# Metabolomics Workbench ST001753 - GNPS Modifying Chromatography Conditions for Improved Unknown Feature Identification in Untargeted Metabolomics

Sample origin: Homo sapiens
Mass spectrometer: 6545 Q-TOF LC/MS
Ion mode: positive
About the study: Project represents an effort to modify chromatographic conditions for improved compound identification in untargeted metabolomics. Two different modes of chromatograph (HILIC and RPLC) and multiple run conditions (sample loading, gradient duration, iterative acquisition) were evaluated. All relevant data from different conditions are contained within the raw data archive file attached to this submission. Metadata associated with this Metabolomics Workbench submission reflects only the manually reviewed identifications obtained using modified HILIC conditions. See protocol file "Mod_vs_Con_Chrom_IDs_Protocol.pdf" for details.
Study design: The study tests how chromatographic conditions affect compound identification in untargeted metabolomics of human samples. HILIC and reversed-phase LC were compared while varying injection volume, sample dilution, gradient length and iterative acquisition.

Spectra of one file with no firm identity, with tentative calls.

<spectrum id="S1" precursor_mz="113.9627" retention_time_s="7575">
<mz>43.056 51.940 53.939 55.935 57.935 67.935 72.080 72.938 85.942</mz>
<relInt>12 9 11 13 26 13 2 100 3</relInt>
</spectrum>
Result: Likely inorganic or metal-containing ion.

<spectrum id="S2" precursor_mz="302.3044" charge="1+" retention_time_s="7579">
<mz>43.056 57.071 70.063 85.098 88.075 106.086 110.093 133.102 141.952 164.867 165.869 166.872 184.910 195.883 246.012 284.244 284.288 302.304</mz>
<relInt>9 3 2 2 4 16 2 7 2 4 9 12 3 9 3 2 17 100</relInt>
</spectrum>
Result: Ion formula C18H40NO2+; adduct and structure open.

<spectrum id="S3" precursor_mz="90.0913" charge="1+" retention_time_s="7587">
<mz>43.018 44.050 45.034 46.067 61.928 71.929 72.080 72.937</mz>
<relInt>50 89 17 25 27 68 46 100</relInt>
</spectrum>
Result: Ion formula probably C4H12NO+. The call may need more than this one scan. Much of the strong signal is not assigned to this ion.
